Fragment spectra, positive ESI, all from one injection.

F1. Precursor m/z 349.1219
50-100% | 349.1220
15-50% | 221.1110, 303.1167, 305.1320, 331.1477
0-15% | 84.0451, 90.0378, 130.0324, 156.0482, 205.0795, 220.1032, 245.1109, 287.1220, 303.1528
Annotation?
By mass alone: 84.0451 C4H6NO+. Eluted at 143 s.

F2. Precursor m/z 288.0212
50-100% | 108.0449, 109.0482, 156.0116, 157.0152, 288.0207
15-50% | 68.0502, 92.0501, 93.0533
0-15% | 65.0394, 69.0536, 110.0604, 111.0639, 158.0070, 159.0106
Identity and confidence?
The ion is C10H11ClN3O3S+. Estimated probability 0.92. Eluted at 143 s.
Fragment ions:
288.0207 C10H11ClN3O3S+ (precursor)
159.0106 C4H5N3O2S+•
156.0116 C6H6NO2S+
110.0604 C6H8NO+
108.0449 C6H6NO+
92.0501 C6H6N+
68.0502 C4H6N+
65.0394 C5H5+

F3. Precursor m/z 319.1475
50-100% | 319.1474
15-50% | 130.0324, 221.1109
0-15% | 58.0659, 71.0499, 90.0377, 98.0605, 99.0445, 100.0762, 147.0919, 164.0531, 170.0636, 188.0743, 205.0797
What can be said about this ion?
Tentative formulas, best first: C17H23N2O2S+, score 0.84. If right, neutral C17H22N2O2S, [M+H]+. Assuming C17H23N2O2S+: assigned ions: 221.1109 C12H17N2S+, 188.0743 C8H14NO2S+, 170.0636 C8H12NOS+, 130.0324 C5H8NOS+, 100.0762 C5H10NO+, 99.0445 C5H7O2+, 98.0605 C5H8NO+, 90.0377 C3H8NS+, 71.0499 C4H7O+, 58.0659 C3H8N+. Eluted at 143 s.

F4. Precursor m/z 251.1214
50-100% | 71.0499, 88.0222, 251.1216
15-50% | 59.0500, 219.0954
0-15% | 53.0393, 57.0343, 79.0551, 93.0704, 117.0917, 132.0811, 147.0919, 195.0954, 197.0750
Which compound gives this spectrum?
Tentative formulas, best first: C13H19N2OS+, score 0.30. By mass alone: 132.0811 C9H10N+, 71.0499 C4H7O+, 59.0500 C3H7O+. Eluted at 143 s.

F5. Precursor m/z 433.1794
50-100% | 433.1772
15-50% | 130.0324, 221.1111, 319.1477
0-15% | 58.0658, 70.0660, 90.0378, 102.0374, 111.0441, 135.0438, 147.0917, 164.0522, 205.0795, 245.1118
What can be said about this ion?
Tentative formulas, best first: C22H29N2O5S+, score 0.47. By mass alone: 147.0917 C9H11N2+. Eluted at 144 s.

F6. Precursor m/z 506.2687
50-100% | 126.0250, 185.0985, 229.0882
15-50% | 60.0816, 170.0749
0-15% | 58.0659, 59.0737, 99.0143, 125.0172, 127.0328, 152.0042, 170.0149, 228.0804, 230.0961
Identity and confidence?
By mass alone: 60.0816 C3H10N+, 58.0659 C3H8N+. Eluted at 144 s.

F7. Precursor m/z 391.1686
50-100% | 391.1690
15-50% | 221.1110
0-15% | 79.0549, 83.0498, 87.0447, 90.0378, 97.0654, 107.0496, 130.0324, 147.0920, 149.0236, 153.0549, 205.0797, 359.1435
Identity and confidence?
Tentative formulas, best first: C20H27N2O4S+, score 0.59. If right, neutral C20H26N2O4S, [M+H]+. Assuming C20H27N2O4S+: peaks explained: 359.1435 C19H23N2O3S+, 221.1110 C12H17N2S+, 205.0797 C11H13N2S+, 153.0549 C8H9O3+, 149.0236 C8H5O3+, 147.0920 C9H11N2+, 130.0324 C5H8NOS+, 107.0496 C7H7O+, 97.0654 C6H9O+, 90.0378 C3H8NS+, 87.0447 C4H7O2+, 83.0498 C5H7O+, 79.0549 C6H7+. Eluted at 144 s.

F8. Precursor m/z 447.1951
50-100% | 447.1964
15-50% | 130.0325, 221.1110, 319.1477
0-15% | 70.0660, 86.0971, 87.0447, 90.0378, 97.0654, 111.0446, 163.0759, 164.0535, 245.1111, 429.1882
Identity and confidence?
Tentative formulas, best first: C23H31N2O5S+, score 0.38. By mass alone: 111.0446 C6H7O2+, 97.0654 C6H9O+, 87.0447 C4H7O2+, 86.0971 C5H12N+, 70.0660 C4H8N+. Eluted at 145 s.

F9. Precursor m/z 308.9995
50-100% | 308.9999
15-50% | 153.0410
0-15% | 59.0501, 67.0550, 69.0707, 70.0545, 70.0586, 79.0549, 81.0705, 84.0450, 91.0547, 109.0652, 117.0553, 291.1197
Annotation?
By mass alone: 117.0553 C5H9O3+, 91.0547 C7H7+, 84.0450 C4H6NO+, 81.0705 C6H9+, 79.0549 C6H7+, 69.0707 C5H9+, 67.0550 C5H7+, 59.0501 C3H7O+. Commonly read as 91.0547 (benzyl or tropylium), 84.0450 (glutamate or glutamine fragment), though other structures fit. Eluted at 145 s.

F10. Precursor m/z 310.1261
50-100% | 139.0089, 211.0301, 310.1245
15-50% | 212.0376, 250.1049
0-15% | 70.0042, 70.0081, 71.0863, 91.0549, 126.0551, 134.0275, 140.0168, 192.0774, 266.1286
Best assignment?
By mass alone: 91.0549 C7H7+, 71.0863 C5H11+. Eluted at 146 s.

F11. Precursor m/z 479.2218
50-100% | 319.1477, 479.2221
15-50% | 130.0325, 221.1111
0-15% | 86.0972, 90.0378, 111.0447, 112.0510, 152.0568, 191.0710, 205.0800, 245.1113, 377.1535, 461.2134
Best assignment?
Unknown. Eluted at 146 s.

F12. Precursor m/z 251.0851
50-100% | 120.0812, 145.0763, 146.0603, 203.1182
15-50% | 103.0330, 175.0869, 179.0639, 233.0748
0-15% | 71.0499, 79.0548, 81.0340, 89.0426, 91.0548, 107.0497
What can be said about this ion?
Tentative formulas, best first: C12H15N2O2S+, score 0.76. If right, neutral C12H14N2O2S, [M+H]+. Assuming C12H15N2O2S+: fragments: 233.0748 C12H13N2OS+, 203.1182 C12H15N2O+, 179.0639 C9H11N2S+, 175.0869 C10H11N2O+, 146.0603 C9H8NO+, 145.0763 C9H9N2+, 120.0812 C8H10N+, 107.0497 C7H7O+, 103.0330 C3H7N2S+, 91.0548 C7H7+, 89.0426 C4H9S+, 81.0340 C5H5O+, 79.0548 C6H7+, 71.0499 C4H7O+. Eluted at 146 s.

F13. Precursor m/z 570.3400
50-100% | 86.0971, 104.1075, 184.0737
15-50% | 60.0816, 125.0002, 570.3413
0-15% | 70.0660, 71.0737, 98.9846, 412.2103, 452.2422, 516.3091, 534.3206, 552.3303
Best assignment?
A weak lead: LPC 18:1;O3, C26H52NO10P, [M+H]+. A better scan would help confirm this. Estimated probability 0.88. Eluted at 147 s.
Fragment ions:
570.3413 C26H53NO10P+ (precursor)
552.3303 C26H51NO9P+ (loss of H2O)
534.3206 C26H49NO8P+ (loss of 2 H2O)
452.2422 C20H39NO8P+
412.2103 C17H35NO8P+
184.0737 C5H15NO4P+
125.0002 C2H6O4P+
104.1075 C5H14NO+
98.9846 H4O4P+
86.0971 C5H12N+
60.0816 C3H10N+

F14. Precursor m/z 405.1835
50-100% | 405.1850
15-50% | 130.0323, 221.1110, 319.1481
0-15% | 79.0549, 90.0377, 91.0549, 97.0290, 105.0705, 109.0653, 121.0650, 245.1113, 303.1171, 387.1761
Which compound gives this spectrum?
Tentative formulas, best first: C21H29N2O4S+, score 0.81. If right, neutral C21H28N2O4S, [M+H]+. Assuming C21H29N2O4S+: main product ions: 387.1761 C21H27N2O3S+, 319.1481 C17H23N2O2S+, 303.1171 C16H19N2O2S+, 245.1113 C14H17N2S+, 221.1110 C12H17N2S+, 130.0323 C5H8NOS+, 121.0650 C8H9O+, 109.0653 C7H9O+, 105.0705 C8H9+, 97.0290 C5H5O2+, 91.0549 C7H7+, 90.0377 C3H8NS+, 79.0549 C6H7+. Mass differences fit H2O to 387.1761. Eluted at 147 s.

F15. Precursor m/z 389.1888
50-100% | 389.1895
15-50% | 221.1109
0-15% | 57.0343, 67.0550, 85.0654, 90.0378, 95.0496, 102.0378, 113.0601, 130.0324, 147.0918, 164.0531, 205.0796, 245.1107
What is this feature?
Ion C21H29N2O3S+, likely [M+H]+ of C21H28N2O3S; structure open. Likely class: Benzene and substituted derivatives. Estimated probability 0.84. Eluted at 147 s.
Fragment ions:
389.1895 C21H29N2O3S+ (precursor)
221.1109 C12H17N2S+
205.0796 C11H13N2S+
147.0918 C9H11N2+
130.0324 C5H8NOS+
113.0601 C6H9O2+
95.0496 C6H7O+
90.0378 C3H8NS+
57.0343 C3H5O+

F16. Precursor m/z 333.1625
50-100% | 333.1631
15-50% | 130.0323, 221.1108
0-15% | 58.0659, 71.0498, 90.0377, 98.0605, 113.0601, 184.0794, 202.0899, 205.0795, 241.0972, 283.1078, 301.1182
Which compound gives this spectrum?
Tentative formulas, best first: C18H25N2O2S+, score 0.89. If right, neutral C18H24N2O2S, [M+H]+. Assuming C18H25N2O2S+: assigned ions: 221.1108 C12H17N2S+, 205.0795 C11H13N2S+, 202.0899 C9H16NO2S+, 184.0794 C9H14NOS+, 130.0323 C5H8NOS+, 113.0601 C6H9O2+, 98.0605 C5H8NO+, 90.0377 C3H8NS+, 71.0498 C4H7O+, 58.0659 C3H8N+. Eluted at 147 s.

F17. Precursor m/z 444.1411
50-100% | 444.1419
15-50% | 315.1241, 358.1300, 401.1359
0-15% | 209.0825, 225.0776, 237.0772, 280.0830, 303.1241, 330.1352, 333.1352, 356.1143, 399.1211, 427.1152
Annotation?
Likely metal adduct ion. Estimated probability 0.58. Eluted at 148 s.

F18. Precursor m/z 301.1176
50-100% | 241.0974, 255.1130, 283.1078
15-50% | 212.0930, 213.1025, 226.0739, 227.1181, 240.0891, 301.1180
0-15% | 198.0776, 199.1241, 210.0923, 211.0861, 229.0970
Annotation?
Ion C16H17N2O4+, likely [M+H]+ of C16H16N2O4; structure open. Estimated probability 0.88. Eluted at 148 s.
Fragment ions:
301.1180 C16H17N2O4+ (precursor)
255.1130 C15H15N2O2+ (loss of CH2O2)
241.0974 C14H13N2O2+ (loss of C2H4O2)
227.1181 C14H15N2O+ (loss of C2H2O3)
226.0739 C13H10N2O2+•
213.1025 C13H13N2O+ (loss of C3H4O3)
212.0930 C10H14NO4+ (loss of C6H3N)
210.0923 C14H12NO+ (loss of C2H5NO3)
199.1241 C13H15N2+
198.0776 C9H12NO4+
Ranked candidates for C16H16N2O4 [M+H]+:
C=CC1=C(C)C(=CC2=NC(=O)C(CCC(=O)O)=C2C)NC1=O 15%
none of these 85%

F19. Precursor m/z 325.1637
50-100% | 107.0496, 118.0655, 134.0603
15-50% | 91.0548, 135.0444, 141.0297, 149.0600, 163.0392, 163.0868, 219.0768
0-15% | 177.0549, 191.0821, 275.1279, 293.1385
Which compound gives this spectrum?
Best ion formula, uncertain: C17H25O6+. Much of the strong signal is not assigned to this ion. Eluted at 149 s.

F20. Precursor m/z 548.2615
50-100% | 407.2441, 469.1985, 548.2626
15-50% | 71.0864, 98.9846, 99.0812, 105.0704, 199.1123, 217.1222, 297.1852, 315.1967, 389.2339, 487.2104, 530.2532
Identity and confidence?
Best ion formula, uncertain: C25H43NO10P+. Estimated probability 0.75. Eluted at 149 s.
Fragment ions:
548.2626 C25H43NO10P+ (precursor)
530.2532 C25H41NO9P+ (loss of H2O)
487.2104 C23H36O9P+ (loss of C2H7NO)
407.2441 C23H35O6+
389.2339 C23H33O5+
315.1967 C20H27O3+
199.1123 C14H15O+
105.0704 C8H9+
99.0812 C6H11O+
98.9846 H4O4P+
71.0864 C5H11+

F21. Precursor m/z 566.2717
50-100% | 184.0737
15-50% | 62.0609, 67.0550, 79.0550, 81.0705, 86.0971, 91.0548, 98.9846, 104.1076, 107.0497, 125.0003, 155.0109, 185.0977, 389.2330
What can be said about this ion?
Best ion formula, uncertain: C25H45NO11P+. Estimated probability 0.68. Eluted at 150 s.
Fragment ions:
185.0977 C13H13O+
184.0737 C5H15NO4P+
155.0109 C3H8O5P+
125.0003 C2H6O4P+
107.0497 C7H7O+
104.1076 C5H14NO+
98.9846 H4O4P+
91.0548 C7H7+
86.0971 C5H12N+
81.0705 C6H9+
79.0550 C6H7+
67.0550 C5H7+
62.0609 C2H8NO+

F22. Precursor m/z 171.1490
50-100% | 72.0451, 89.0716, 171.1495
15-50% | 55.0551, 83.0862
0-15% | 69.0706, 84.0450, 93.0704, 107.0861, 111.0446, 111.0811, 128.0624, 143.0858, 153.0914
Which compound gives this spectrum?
Ion C9H19N2O+, likely [M+H]+ of C9H18N2O; structure open. Estimated probability 0.90. Eluted at 150 s.
Fragment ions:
171.1495 C9H19N2O+ (precursor)
89.0716 C3H9N2O+ (loss of C6H10)
83.0862 C6H11+ (loss of C3H8N2O)
72.0451 C3H6NO+ (loss of C6H13N)
55.0551 C4H7+
Ranked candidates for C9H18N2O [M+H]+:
3-Cyclohexyl-1,1-dimethylurea, CN(C)C(=O)NC1CCCCC1 28%
none of these 72%

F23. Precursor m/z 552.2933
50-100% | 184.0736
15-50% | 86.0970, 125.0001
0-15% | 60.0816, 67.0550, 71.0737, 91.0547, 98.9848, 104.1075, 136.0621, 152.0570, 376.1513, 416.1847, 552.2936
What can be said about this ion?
By mass alone: 104.1075 C5H14NO+, 86.0970 C5H12N+, 60.0816 C3H10N+. Eluted at 150 s.

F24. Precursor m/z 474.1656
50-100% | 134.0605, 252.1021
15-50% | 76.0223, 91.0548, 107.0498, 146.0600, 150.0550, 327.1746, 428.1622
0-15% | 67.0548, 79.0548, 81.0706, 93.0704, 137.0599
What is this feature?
Ion C26H24N3O6+, likely [M+H]+ of C26H23N3O6; structure open. A better scan would help confirm this. Estimated probability 0.70. Eluted at 152 s.
Fragment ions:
428.1622 C25H22N3O4+ (loss of CH2O2)
252.1021 C16H14NO2+
150.0550 C8H8NO2+
146.0600 C9H8NO+
137.0599 C8H9O2+
134.0605 C8H8NO+
107.0498 C7H7O+
93.0704 C7H9+
91.0548 C7H7+
81.0706 C6H9+
79.0548 C6H7+
67.0548 C5H7+

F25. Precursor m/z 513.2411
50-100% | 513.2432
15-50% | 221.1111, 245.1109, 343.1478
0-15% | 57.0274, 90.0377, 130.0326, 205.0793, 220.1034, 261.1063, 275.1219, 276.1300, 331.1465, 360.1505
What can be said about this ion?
Tentative formulas, best first: C28H37N2O5S+, score 0.36. Eluted at 153 s.

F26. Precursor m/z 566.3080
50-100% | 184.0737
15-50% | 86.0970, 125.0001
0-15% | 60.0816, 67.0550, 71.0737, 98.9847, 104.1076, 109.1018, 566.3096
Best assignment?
Best ion formula, uncertain: C24H50NNaO10P+. Another ion of the same compound would help confirm this. Estimated probability 0.68. Eluted at 153 s.
Fragment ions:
566.3096 C24H50NNaO10P+ (precursor)
104.1076 C5H14NO+
86.0970 C5H12N+
60.0816 C3H10N+

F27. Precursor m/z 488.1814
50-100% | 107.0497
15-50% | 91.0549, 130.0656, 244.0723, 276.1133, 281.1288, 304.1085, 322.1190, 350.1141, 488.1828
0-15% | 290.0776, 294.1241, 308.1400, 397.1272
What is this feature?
Ion C27H26N3O6+, likely [M+H]+ of C27H25N3O6; structure open. Estimated probability 0.72. Eluted at 154 s.
Fragment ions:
488.1828 C27H26N3O6+ (precursor)
397.1272 C20H19N3O6+•
350.1141 C19H16N3O4+
322.1190 C18H16N3O3+
308.1400 C18H18N3O2+
304.1085 C18H14N3O2+
294.1241 C17H16N3O2+
290.0776 C13H12N3O5+
281.1288 C17H17N2O2+
276.1133 C17H14N3O+
244.0723 C12H10N3O3+
130.0656 C9H8N+
107.0497 C7H7O+
91.0549 C7H7+

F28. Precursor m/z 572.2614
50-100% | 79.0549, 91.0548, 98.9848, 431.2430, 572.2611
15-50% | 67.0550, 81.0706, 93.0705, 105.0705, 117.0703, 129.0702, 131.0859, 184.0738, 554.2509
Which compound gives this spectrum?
Tentative formulas, best first: C27H43NO10P+, score 0.72; C32H39NNaO7+, score 0.21. Assuming C27H43NO10P+: fragment formulas: 184.0738 C5H15NO4P+, 131.0859 C10H11+, 129.0702 C10H9+, 117.0703 C9H9+, 105.0705 C8H9+, 98.9848 H4O4P+, 93.0705 C7H9+, 91.0548 C7H7+, 81.0706 C6H9+, 79.0549 C6H7+, 67.0550 C5H7+. Eluted at 155 s.

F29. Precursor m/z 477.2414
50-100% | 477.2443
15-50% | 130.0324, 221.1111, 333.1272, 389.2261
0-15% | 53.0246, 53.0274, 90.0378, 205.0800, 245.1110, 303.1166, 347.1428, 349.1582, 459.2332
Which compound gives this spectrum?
Tentative formulas, best first: C25H37N2O5S+, score 0.82. If right, neutral C25H36N2O5S, [M+H]+. Assuming C25H37N2O5S+: main product ions: 459.2332 C25H35N2O4S+, 389.2261 C22H33N2O2S+, 349.1582 C18H25N2O3S+, 347.1428 C18H23N2O3S+, 333.1272 C17H21N2O3S+, 303.1166 C16H19N2O2S+, 245.1110 C14H17N2S+, 221.1111 C12H17N2S+, 205.0800 C11H13N2S+, 130.0324 C5H8NOS+, 90.0378 C3H8NS+. Mass differences fit H2O to 459.2332. Eluted at 155 s.

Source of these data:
Source: Mus musculus
Acquired on: Q Exactive Plus
Sample metadata: extract: methanol-water then dichloromethane-methanol; method: C8 reverse phase, positive polarity, ddMS2, Q Exactive Plus; health: influenza; treatment: influenza A virus infection; latitude and longitude as deposited: 35.19 N, 97.44 W; material: lung tissue
Title: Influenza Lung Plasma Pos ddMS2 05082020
